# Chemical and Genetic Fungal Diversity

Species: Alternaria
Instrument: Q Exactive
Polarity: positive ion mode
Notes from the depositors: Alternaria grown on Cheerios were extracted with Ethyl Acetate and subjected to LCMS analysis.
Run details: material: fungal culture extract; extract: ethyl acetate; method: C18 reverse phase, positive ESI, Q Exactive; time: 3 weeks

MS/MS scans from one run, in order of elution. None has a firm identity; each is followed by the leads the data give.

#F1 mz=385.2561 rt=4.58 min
(67.0543;639) (C5H7+)
(71.0855;651) (C5H11+)
(81.0698;512) (C6H9+)
(93.0699;530) (C7H9+)
(95.0855;576) (C7H11+)
(99.0804;738) (C6H11O+)
(107.0854;412) (C8H11+)
(109.1011;1000) (C8H13+)
(119.0855;422) (C9H11+)
(133.1011;506) (C10H13+)
(137.0961;442) (C9H13O+)
(159.1167;479) (C12H15+)
(173.1170;699) (C9H17O3+)
(229.1425;530) (C12H21O4+)
(253.1425;412) (C14H21O4+)
(275.2005;504) (C18H27O2+)
(293.2108;782) (C18H29O3+ loss of C3H8O3)
(367.2481;456) (C21H35O5+ loss of H2O)
What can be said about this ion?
Tentatively the lipid MG 18:3;O2 (C21H36O6, [M+H]+).

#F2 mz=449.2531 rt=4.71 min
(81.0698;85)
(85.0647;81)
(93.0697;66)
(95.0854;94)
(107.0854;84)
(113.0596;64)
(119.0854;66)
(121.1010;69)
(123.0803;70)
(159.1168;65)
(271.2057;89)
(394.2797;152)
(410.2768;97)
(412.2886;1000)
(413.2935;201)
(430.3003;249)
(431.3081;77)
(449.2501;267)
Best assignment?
The ion is C25H37O7+. This scan alone may not settle the call. Some main peaks are unassigned, so the spectrum may be mixed.

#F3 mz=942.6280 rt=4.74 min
(313.2155;59) (C21H29O2+)
(341.2104;42) (C22H29O3+)
(391.2623;53) (C27H35O2+)
(409.2728;599) (C27H37O3+)
(410.2763;89)
(427.2832;154) (C27H39O4+)
(445.2939;1000) (C27H41O5+)
(446.2973;161)
(485.2863;133)
What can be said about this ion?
Ion C54H88NO12+, likely [2M+NH4]+ of C27H42O6; structure open. Another ion of the same compound would help confirm this.

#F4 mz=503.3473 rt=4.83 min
(67.0542;364) (C5H7+)
(81.0698;186) (C6H9+)
(85.0647;1000) (C5H9O+)
(95.0490;398) (C6H7O+)
(95.0854;223) (C7H11+)
(107.0855;197) (C8H11+)
(113.0595;998) (C6H9O2+)
(140.0704;290) (C7H10NO2+)
(159.1166;241) (C12H15+)
(281.1531;387)
(311.2002;424) (C21H27O2+)
(407.2571;372) (C27H35O3+ loss of C2H12N2O2)
(424.2847;905) (C27H38NO3+ loss of C2H9NO2)
(425.2676;445) (C27H37O4+ loss of C2H10N2O)
(427.2273;312)
(443.2787;308) (C27H39O5+ loss of C2H8N2)
(461.2890;230)
(485.2729;787)
Which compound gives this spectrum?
The ion is C29H47N2O5+. This scan alone may not settle the call.

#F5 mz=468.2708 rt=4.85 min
(81.0697;35) (C6H9+)
(85.0647;27) (C5H9O+)
(93.0697;20) (C7H9+)
(95.0854;30) (C7H11+)
(107.0854;26) (C8H11+)
(109.1010;26) (C8H13+)
(113.0595;18) (C6H9O2+)
(121.1009;22)
(123.1166;22) (C9H15+)
(133.1011;19) (C10H13+)
(236.0890;34) (C10H15NNaO4+)
(255.1720;23) (C16H24NaO+)
(265.1594;19)
(353.2292;38) (C18H34NaO5+)
(409.2552;70)
(450.2632;45)
(451.2564;21)
(468.2734;1000) (C26H39NNaO5+ (precursor))
What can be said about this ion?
Tentative composition C26H39NNaO5+. Another ion of the same compound would help confirm this.

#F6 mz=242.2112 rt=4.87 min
(55.0545;84) (C4H7+)
(67.0543;177) (C5H7+)
(69.0699;152) (C5H9+)
(81.0698;263) (C6H9+)
(83.0854;280) (C6H11+)
(93.0698;44) (C7H9+)
(95.0854;754) (C7H11+)
(97.1011;95) (C7H13+)
(107.0854;44) (C8H11+)
(109.1011;915) (C8H13+)
(110.1044;40)
(119.0854;45) (C9H11+)
(123.1166;153) (C9H15+)
(133.1010;47) (C10H13+)
(165.1636;521) (C12H21+ loss of C2H7NO2)
(182.1901;793) (C12H24N+ loss of C2H4O2)
(183.1936;47)
(242.2114;1000) (C14H28NO2+ (precursor))
What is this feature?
Ion C14H28NO2+, likely [M+H]+ of C14H27NO2; structure open.

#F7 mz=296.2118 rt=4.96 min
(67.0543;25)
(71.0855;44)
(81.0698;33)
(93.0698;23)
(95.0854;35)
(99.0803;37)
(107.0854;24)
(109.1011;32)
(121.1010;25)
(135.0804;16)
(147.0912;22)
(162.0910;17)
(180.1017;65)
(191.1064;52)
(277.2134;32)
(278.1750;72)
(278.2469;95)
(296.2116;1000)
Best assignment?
Low-mass fragments fit 147.0912 C9H11N2+, 109.1011 C8H13+, 107.0854 C8H11+, 95.0854 C7H11+, 93.0698 C7H9+, 81.0698 C6H9+, 71.0855 C5H11+, 67.0543 C5H7+.

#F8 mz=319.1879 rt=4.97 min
(81.0698;97) (C6H9+)
(93.0698;99) (C7H9+)
(95.0855;172) (C7H11+)
(105.0697;72) (C8H9+)
(107.0854;108) (C8H11+)
(109.1010;100) (C8H13+)
(119.0854;96) (C9H11+)
(121.0646;150) (C8H9O+)
(121.1010;87)
(133.1010;92) (C10H13+)
(145.1012;65) (C11H13+)
(161.0957;74) (C11H13O+)
(229.1584;93) (C16H21O+ loss of CH7NaO3)
(272.0802;114)
(279.0930;79)
(301.1777;255) (C17H26NaO3+ loss of H2O)
(301.2154;84)
(319.1880;1000) (C17H28NaO4+ (precursor))
What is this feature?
Ion C17H28NaO4+, likely [M+Na]+ of C17H28O4; structure open. Another ion of the same compound would help confirm this.

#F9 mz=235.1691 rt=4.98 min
(95.0854;159) (C7H11+)
(107.0854;172) (C8H11+)
(119.0854;166) (C9H11+)
(123.0802;157) (C8H11O+)
(133.1010;199) (C10H13+)
(147.1166;150) (C11H15+ loss of C4H8O2)
(159.1166;133) (C12H15+ loss of C3H8O2)
(161.0959;153) (C11H13O+ loss of C4H10O)
(175.0752;156)
(175.1114;161) (C12H15O+ loss of C3H8O)
(179.0701;1000)
(189.0908;194)
(189.1273;145) (C13H17O+ loss of C2H6O)
(189.1635;208) (C14H21+ loss of CH2O2)
(193.0493;252)
(217.0857;423)
(217.1210;149)
(235.1690;906) (C15H23O2+ (precursor))
Identity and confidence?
The ion is C15H23O2+.

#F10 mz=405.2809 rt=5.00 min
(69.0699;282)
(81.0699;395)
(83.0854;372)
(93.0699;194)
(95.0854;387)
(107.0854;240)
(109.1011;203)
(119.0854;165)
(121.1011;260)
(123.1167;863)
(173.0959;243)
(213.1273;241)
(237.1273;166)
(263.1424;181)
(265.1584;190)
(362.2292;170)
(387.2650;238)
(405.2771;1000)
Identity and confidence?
Ranked ion formulas (unconfirmed): C25H41O2S+ 0.24. Low-mass fragments fit 123.1167 C9H15+, 119.0854 C9H11+, 109.1011 C8H13+, 107.0854 C8H11+, 95.0854 C7H11+, 93.0699 C7H9+, 83.0854 C6H11+, 81.0699 C6H9+, 69.0699 C5H9+.

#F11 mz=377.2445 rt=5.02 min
(67.0543;71) (C5H7+)
(81.0698;105) (C6H9+)
(93.0698;90) (C7H9+)
(95.0854;86) (C7H11+)
(107.0854;77) (C8H11+)
(121.1011;97)
(134.0598;171) (C8H8NO+)
(135.1167;84) (C10H15+)
(148.0753;129) (C9H10NO+)
(149.1322;87) (C11H17+)
(200.1431;122) (C14H18N+)
(202.1587;89) (C14H20N+)
(213.1125;61) (C11H17O4+)
(228.1380;1000) (C15H18NO+)
(229.1409;93)
(246.1485;157) (C15H20NO2+)
(261.2208;129) (C18H29O+)
(359.2319;222) (C21H31N2O3+ loss of H2O)
What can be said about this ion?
Tentative composition C21H33N2O4+.

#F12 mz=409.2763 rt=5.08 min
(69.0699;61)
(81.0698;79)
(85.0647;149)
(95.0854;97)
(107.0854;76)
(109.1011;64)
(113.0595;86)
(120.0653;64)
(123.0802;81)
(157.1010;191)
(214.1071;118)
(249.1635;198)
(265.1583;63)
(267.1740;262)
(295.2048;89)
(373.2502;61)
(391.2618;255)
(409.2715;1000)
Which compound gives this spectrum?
Low-mass fragments fit 157.1010 C12H13+, 123.0802 C8H11O+, 120.0653 C4H10NO3+, 113.0595 C6H9O2+, 109.1011 C8H13+, 107.0854 C8H11+, 95.0854 C7H11+, 85.0647 C5H9O+, 81.0698 C6H9+, 69.0699 C5H9+.

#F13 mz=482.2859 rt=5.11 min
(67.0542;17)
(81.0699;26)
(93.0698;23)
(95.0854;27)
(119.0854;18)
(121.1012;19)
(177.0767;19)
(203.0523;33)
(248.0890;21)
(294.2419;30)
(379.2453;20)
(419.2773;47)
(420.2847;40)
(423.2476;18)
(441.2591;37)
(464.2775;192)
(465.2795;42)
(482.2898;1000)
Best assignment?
Low-mass fragments fit 119.0854 C9H11+, 95.0854 C7H11+, 93.0698 C7H9+, 81.0699 C6H9+, 67.0542 C5H7+.

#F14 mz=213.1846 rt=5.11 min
(57.0701;148) (C4H9+)
(67.0543;184) (C5H7+)
(69.0699;137) (C5H9+)
(71.0491;116) (C4H7O+)
(81.0698;617) (C6H9+)
(83.0854;244) (C6H11+)
(85.0647;193) (C5H9O+)
(93.0698;182) (C7H9+)
(95.0854;1000) (C7H11+)
(99.0803;185) (C6H11O+)
(107.0854;195) (C8H11+)
(109.1011;228) (C8H13+)
(121.1011;317)
(122.0837;182)
(135.1167;231) (C10H15+ loss of C3H10O2)
(172.0966;924)
(177.1636;265) (C13H21+ loss of 2 H2O)
(195.1169;201)
Which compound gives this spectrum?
Ion C13H25O2+, likely [M+H]+ of C13H24O2; structure open.

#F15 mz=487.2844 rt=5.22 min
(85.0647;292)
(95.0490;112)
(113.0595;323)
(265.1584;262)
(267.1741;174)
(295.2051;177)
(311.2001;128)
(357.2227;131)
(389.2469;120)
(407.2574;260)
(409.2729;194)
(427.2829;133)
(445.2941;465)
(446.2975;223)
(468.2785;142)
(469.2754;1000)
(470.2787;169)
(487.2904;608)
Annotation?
Low-mass fragments fit 113.0595 C6H9O2+, 95.0490 C6H7O+, 85.0647 C5H9O+.

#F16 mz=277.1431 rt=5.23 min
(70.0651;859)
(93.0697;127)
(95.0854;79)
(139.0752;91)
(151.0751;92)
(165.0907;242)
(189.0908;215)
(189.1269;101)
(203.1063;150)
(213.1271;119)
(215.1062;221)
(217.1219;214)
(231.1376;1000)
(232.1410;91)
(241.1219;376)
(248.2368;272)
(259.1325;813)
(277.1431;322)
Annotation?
Neutral losses: H2O to 259.1325, 2 H2O to 241.1219, CH2O2 to 231.1376, C2H4O2 to 217.1219. Low-mass fragments fit 95.0854 C7H11+, 93.0697 C7H9+, 70.0651 C4H8N+. Commonly read as 70.0651 (proline immonium), though other structures fit.

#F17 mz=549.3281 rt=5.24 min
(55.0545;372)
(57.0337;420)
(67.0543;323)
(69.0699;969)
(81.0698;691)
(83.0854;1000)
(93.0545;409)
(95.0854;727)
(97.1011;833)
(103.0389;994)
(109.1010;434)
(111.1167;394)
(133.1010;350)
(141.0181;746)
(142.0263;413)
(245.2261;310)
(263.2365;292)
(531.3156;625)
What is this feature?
Ranked ion formulas (unconfirmed): C27H49O11+ 0.57; C28H45N4O7+ 0.20. The first would be C27H48O11 as [M+H]+. Under C27H49O11+: main product ions: 531.3156 C27H47O10+, 263.2365 C18H31O+, 245.2261 C18H29+, 141.0181 C6H5O4+, 133.1010 C10H13+, 111.1167 C8H15+, 109.1010 C8H13+, 103.0389 C4H7O3+, 97.1011 C7H13+, 95.0854 C7H11+, 93.0545 C3H9O3+, 83.0854 C6H11+, 81.0698 C6H9+, 69.0699 C5H9+, 67.0543 C5H7+, 57.0337 C3H5O+, 55.0545 C4H7+.

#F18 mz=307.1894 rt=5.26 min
(67.0543;173) (C5H7+)
(71.0855;125) (C5H11+)
(81.0698;239) (C6H9+)
(93.0698;187) (C7H9+)
(95.0854;249) (C7H11+)
(99.0803;195) (C6H11O+)
(107.0854;182) (C8H11+)
(109.0647;165) (C7H9O+)
(113.0595;266) (C6H9O2+)
(121.1010;177)
(133.1010;153) (C10H13+)
(140.1068;163)
(193.1221;163) (C12H17O2+)
(205.1220;173) (C13H17O2+)
(273.1846;314)
(290.2473;1000)
(291.1955;446)
(291.2500;302)
Annotation?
The ion is C18H27O4+. This scan alone may not settle the call.

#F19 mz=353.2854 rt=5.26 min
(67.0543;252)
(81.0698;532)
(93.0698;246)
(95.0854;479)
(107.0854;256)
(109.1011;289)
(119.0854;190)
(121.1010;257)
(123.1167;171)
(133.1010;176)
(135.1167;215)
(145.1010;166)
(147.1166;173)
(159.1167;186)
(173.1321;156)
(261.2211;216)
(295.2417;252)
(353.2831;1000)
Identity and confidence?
Low-mass fragments fit 173.1321 C13H17+, 159.1167 C12H15+, 147.1166 C11H15+, 145.1010 C11H13+, 135.1167 C10H15+, 133.1010 C10H13+, 123.1167 C9H15+, 119.0854 C9H11+, 109.1011 C8H13+, 107.0854 C8H11+, 95.0854 C7H11+, 93.0698 C7H9+, 81.0698 C6H9+, 67.0543 C5H7+.

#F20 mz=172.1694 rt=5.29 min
(57.0701;59) (C4H9+)
(67.0543;52) (C5H7+)
(72.0443;85) (C3H6NO+)
(74.0600;40) (C3H8NO+ loss of C7H14)
(81.0698;31) (C6H9+ loss of C4H13NO)
(83.0854;37) (C6H11+ loss of C4H11NO)
(88.0756;150) (C4H10NO+ loss of C6H12)
(89.0708;132)
(102.0913;87) (C5H12NO+ loss of C5H10)
(109.1011;91) (C8H13+ loss of C2H9NO)
(117.0697;31)
(122.0191;32)
(131.0854;42)
(145.0646;31)
(145.1009;36)
(148.9769;44)
(150.0140;74)
(172.1693;1000) (C10H22NO+ (precursor))
What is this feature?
Ion C10H22NO+, likely [M+H]+ of C10H21NO; structure open.
Chance of each structure for C10H21NO [M+H]+: N-pentylpentanamide, CCCCCNC(=O)CCCC: 14%; Decanamide, CCCCCCCCCC(N)=O: 10%; other: 76%

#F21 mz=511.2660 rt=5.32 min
(67.0543;8) (C5H7+)
(81.0698;15) (C6H9+)
(86.0962;10)
(93.0698;9) (C7H9+)
(95.0855;16) (C7H11+)
(107.0856;9) (C8H11+)
(109.1011;9) (C8H13+)
(121.1010;10)
(133.1009;8) (C10H13+)
(149.0962;8) (C10H13O+)
(278.2474;21)
(341.2079;18) (C20H30NaO3+)
(385.1979;128) (C21H30NaO5+)
(386.2014;14)
(469.2792;48)
(470.2912;15)
(493.2461;8)
(511.2647;1000) (C28H40NaO7+ (precursor))
What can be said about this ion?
Tentative composition C28H40NaO7+.

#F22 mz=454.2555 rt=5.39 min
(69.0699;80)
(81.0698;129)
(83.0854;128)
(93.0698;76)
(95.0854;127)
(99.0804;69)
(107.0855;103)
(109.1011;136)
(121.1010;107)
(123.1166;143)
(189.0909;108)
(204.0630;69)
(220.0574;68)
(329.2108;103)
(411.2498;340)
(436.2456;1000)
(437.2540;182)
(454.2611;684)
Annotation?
Ranked ion formulas (unconfirmed): C20H41NO8P+ 0.73; C25H37NNaO5+ 0.21. The first would be C20H40NO8P as [M+H]+. Under C20H41NO8P+: assigned ions: 436.2456 C20H39NO7P+, 411.2498 C19H40O7P+, 220.0574 C4H15NO7P+, 204.0630 C4H15NO6P+, 189.0909 C12H13O2+, 123.1166 C9H15+, 109.1011 C8H13+, 107.0855 C8H11+, 99.0804 C6H11O+, 95.0854 C7H11+, 93.0698 C7H9+, 83.0854 C6H11+, 81.0698 C6H9+, 69.0699 C5H9+. Neutral losses: H2O to 436.2456, HNCO to 411.2498.

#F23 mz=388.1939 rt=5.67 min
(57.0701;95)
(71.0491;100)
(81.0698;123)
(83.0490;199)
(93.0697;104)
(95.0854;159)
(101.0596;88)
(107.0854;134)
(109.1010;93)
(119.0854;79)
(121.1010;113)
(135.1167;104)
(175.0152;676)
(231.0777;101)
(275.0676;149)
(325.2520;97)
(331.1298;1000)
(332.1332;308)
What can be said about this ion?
Tentative composition C21H27N2O5+. The selected precursor is its M+1 isotope peak.

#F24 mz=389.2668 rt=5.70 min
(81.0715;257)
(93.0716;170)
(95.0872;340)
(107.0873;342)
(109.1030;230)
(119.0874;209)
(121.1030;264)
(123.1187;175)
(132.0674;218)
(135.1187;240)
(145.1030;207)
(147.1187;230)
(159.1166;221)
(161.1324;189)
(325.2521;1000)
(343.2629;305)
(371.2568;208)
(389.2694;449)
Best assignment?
Neutral losses: H2O to 371.2568. Low-mass fragments fit 161.1324 C12H17+, 159.1166 C12H15+.

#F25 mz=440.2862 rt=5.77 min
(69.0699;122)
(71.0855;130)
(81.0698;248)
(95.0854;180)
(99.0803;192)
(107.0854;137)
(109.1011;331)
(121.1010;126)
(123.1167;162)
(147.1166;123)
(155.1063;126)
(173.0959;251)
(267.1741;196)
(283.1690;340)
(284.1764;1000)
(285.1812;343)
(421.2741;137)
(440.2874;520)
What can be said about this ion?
Tentative composition C28H39O4+. The selected precursor is its M+1 isotope peak.
